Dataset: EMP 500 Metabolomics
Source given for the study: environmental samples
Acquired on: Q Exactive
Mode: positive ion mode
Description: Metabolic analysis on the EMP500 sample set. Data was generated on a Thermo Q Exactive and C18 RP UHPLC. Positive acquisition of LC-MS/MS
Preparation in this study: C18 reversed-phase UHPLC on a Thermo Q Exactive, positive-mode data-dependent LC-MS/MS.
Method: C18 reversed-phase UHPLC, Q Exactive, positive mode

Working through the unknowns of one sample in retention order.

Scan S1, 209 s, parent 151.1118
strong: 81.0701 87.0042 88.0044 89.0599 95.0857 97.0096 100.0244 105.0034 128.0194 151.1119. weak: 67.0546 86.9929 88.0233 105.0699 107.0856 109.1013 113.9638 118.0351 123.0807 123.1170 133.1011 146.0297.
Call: Composition C10H15O+; not identified further. Much of the strong signal is not assigned to this ion.

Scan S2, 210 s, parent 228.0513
strong: 228.0514 [C10H14NOS2+ precursor]. weak: 57.0704 [C4H9+ (loss of C6H5NOS2)] 67.0547 [C5H7+ (loss of C5H7NOS2)] 69.0702 [C5H9+ (loss of C5H5NOS2)] 81.0700 [C6H9+ (loss of C4H5NOS2)] 83.0856 [C6H11+ (loss of C4H3NOS2)] 95.0856 [C7H11+ (loss of C3H3NOS2)] 97.1012 [C7H13+ (loss of C3HNOS2)] 109.1014 [C8H13+ (loss of C2HNOS2)] 123.1170 135.1166 142.9621 [C5H3OS2+ (loss of C5H11N)] 153.0915 155.1068 163.9405 169.0861 171.9886 [C6H6NOS2+ (loss of C4H8)] 175.1484 180.0478 [C9H10NOS+ (loss of CH4S)] 184.9968 [C7H7NOS2+•] 194.0635 [C10H12NOS+ (loss of H2S)] 195.0708 [C10H13NOS+•].
Call: Ion formula probably C10H14NOS2+.

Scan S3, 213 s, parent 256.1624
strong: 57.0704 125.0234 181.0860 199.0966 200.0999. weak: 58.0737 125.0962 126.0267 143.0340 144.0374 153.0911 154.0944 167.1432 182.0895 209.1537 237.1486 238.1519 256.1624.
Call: Ion C14H23O4+, likely [M+H]+ of C14H22O4; structure open. The selected precursor is its M+1 isotope peak.

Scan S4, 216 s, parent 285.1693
strong: 57.0704 [C4H9+] 81.0701 [C6H9+] 99.0806 [C6H11O+ (loss of C9H14O4)] 153.0915 [C9H13O2+ (loss of C6H12O3)] 241.1620. weak: 69.0704 [C5H9+] 83.0857 [C6H11+] 85.0650 [C5H9O+] 95.0856 [C7H11+ (loss of C8H14O5)] 107.0858 [C8H11+ (loss of C7H14O5)] 109.1014 [C8H13+ (loss of C7H12O5)] 121.1014 [C9H13+ (loss of C6H12O5)] 123.1170 [C9H15+ (loss of C6H10O5)] 125.0964 [C8H13O+ (loss of C7H12O4)] 133.0649 [C9H9O+ (loss of C6H16O4)] 151.1121 [C10H15O+ (loss of C5H10O4)] 211.0969 [C11H15O4+ (loss of C4H10O)] 249.1844 267.1951 268.2633 269.1750 285.1703 [C15H25O5+ precursor].
Call: Ion C15H25O5+, likely [M+H]+ of C15H24O5; structure open.

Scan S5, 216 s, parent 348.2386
strong: 57.0704 [C4H9+] 166.1228 [C10H16NO+ (loss of C7H18O5)]. weak: 55.0549 [C4H7+] 69.0703 [C5H9+] 81.0699 [C6H9+] 107.0852 [C8H11+] 121.1010 [C9H13+] 122.0817 123.1170 [C9H15+] 135.1164 [C10H15+] 138.0917 149.0972 [C10H13O+ (loss of C7H21NO5)] 153.0911 [C9H13O2+ (loss of C8H21NO4)] 193.1230 219.1022 245.1173 274.1435 289.1461 292.1553 307.1514 330.2059 331.1510.
Call: Ion formula probably C17H34NO6+. A better scan would help confirm this.

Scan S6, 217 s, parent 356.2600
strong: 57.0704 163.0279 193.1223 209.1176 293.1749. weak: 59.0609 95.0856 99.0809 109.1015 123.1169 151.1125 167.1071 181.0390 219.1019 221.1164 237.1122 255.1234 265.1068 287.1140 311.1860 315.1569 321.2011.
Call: Low-mass fragments fit 151.1125 C10H15O+, 123.1169 C9H15+, 109.1015 C8H13+, 99.0809 C6H11O+, 95.0856 C7H11+, 59.0609 C2H7N2+, 57.0704 C4H9+.

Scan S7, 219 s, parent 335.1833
strong: 57.0705 [C4H9+] 335.1831 [C17H28NaO5+ precursor]. weak: 74.9311 81.0702 [C6H9+] 133.1011 [C10H13+] 137.0962 [C9H13O+ (loss of C8H15NaO4)] 153.1264 165.1270 [C11H17O+ (loss of C6H11NaO4)] 173.0338 181.0846 [C8H14NaO3+ (loss of C9H14O2)] 193.1226 [C12H17O2+ (loss of C5H11NaO3)] 205.1229 [C13H17O2+ (loss of C4H11NaO3)] 280.1872 317.1759.
Call: Ion C17H28NaO5+, likely [M+Na]+ of C17H28O5; structure open. A better scan would help confirm this.

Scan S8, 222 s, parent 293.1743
strong: 57.0704 [C4H9+] 181.0502 [C9H9O4+ (loss of C8H16)] 209.1176 [C12H17O3+ (loss of C5H8O)] 233.1539 [C15H21O2+ (loss of C2H4O2)] 237.1127 [C13H17O4+ (loss of C4H8)] 293.1740 [C17H25O4+ precursor]. weak: 57.0339 [C3H5O+] 81.0702 [C6H9+] 95.0856 [C7H11+ (loss of C10H14O4)] 121.1012 [C9H13+ (loss of C8H12O4)] 123.1168 [C9H15+ (loss of C8H10O4)] 137.0966 [C9H13O+ (loss of C8H12O3)] 149.0959 [C10H13O+ (loss of C7H12O3)] 149.1330 [C11H17+ (loss of C6H8O4)] 153.0547 [C8H9O3+ (loss of C9H16O)] 187.0392 191.1070 [C12H15O2+ (loss of C5H10O2)] 219.1011 [C13H15O3+ (loss of C4H10O)] 234.1573 275.1279 275.1641 [C17H23O3+ (loss of H2O)] 275.1997.
Call: Ion C17H25O4+, likely [M+H]+ of C17H24O4; structure open.

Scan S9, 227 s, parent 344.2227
strong: 57.0704 [C4H9+] 123.1169 [C9H15+] 165.1150 [C10H15NO+•] 166.1229 [C10H16NO+ (loss of C11H14O2)]. weak: 59.0609 74.0968 [C4H12N+] 81.0701 [C6H9+] 83.0855 89.0598 95.0857 101.0709 109.1013 111.0441 132.0445 [C8H6NO+] 135.1169 150.0917 [C9H12NO+ (loss of C12H18O2)] 165.1273 167.1262 179.1066 [C11H15O2+ (loss of C10H15NO)] 225.1131 281.1738.
Call: Ion formula probably C21H30NO3+.
Candidates for C21H29NO3 [M+H]+, with the chance of each: 0.13 CCCCOc1ccc(NC(=O)C23CCC(C)(C(=O)C2)C3(C)C)cc1; 0.04 C=C1CCCC2C1(C)CCC(C)C2(C)CC1=C(O)C(N)=CC(=O)C1=O; 0.83 something else

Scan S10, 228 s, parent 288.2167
strong: 57.0704 [C4H9+] 243.1781 253.1794 [C15H25O3+ (loss of H2O + NH3)]. weak: 57.0339 [C3H5O+] 69.0702 [C5H9+] 71.0858 [C5H11+] 81.0701 [C6H9+] 88.0756 95.0856 [C7H11+ (loss of C8H19NO4)] 106.0862 109.1012 [C8H13+ (loss of C7H17NO4)] 111.1169 [C8H15+ (loss of C7H15NO4)] 113.0597 [C6H9O2+ (loss of C9H21NO2)] 121.1013 [C9H13+ (loss of C6H17NO4)] 123.1168 [C9H15+ (loss of C6H15NO4)] 139.1117 [C9H15O+ (loss of C6H15NO3)] 169.1222 [C10H17O2+ (loss of C5H13NO2)] 197.1166 218.1541 [C14H20NO+ (loss of CH10O3)] 230.1537 246.1851 269.2673.
Call: Ion C15H30NO4+, likely [M+NH4]+ of C15H26O4; structure open.

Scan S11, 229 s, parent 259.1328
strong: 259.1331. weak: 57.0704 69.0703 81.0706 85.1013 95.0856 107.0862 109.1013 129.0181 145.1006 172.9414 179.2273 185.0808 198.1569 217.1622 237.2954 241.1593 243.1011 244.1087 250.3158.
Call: Low-mass fragments fit 145.1006 C11H13+, 109.1013 C8H13+, 107.0862 C8H11+, 95.0856 C7H11+, 85.1013 C6H13+, 81.0706 C6H9+, 69.0703 C5H9+, 57.0704 C4H9+.

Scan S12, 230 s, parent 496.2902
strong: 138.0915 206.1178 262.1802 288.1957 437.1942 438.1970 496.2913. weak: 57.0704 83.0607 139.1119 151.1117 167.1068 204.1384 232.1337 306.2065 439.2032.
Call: Low-mass fragments fit 83.0607 C4H7N2+, 57.0704 C4H9+.

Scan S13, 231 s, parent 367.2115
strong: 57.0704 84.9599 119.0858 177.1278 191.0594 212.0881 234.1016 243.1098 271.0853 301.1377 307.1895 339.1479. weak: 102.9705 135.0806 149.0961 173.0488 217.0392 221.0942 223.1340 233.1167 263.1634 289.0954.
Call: Ion formula probably C20H31O6+. Much of the strong signal is not assigned to this ion.

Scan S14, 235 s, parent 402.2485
strong: 57.0704 [C4H9+] 121.0648 [C8H9O+] 139.0756 [C8H11O2+] 195.1018 [C11H15O3+] 223.1335 [C13H19O3+ (loss of C7H17NO4)] 367.2120 [C20H31O6+ (loss of H2O + NH3)]. weak: 80.9479 93.0700 [C7H9+] 111.0443 166.1227 167.0707 [C9H11O3+] 177.0915 [C11H13O2+] 196.1049 201.1124 205.0495 251.1284 283.1541 287.1230 290.1382 307.1897 [C18H27O4+ (loss of C2H9NO3)] 346.2028 368.2159.
Call: Ion formula probably C20H36NO7+.

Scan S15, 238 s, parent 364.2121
strong: 57.0704 [C4H9+] 245.1173 [C15H17O3+ (loss of C5H13NO2)] 263.1279 [C15H19O4+ (loss of C5H11NO)] 273.1120 291.1221 [C16H19O5+ (loss of C4H11N)] 347.1858 [C20H27O5+ (loss of NH3)]. weak: 217.1226 [C14H17O2+ (loss of C6H13NO3)] 219.1015 [C13H15O3+ (loss of C7H15NO2)] 221.0816 [C12H13O4+ (loss of C8H17NO)] 227.1078 243.1377 [C16H19O2+ (loss of C4H11NO3)] 247.1334 [C15H19O3+ (loss of C5H11NO2)] 261.1117 [C15H17O4+ (loss of C5H13NO)] 263.0917 [C14H15O5+ (loss of C6H15N)] 274.1157 283.1693 [C19H23O2+ (loss of CH7NO3)] 289.1440 [C17H21O4+ (loss of C3H9NO)] 290.1383 [C16H20NO4+ (loss of C4H10O)] 299.1275 301.1790 [C19H25O3+ (loss of CH5NO2)] 329.1741 [C20H25O4+ (loss of H2O + NH3)] 345.1700.
Call: Ion formula probably C20H30NO5+.
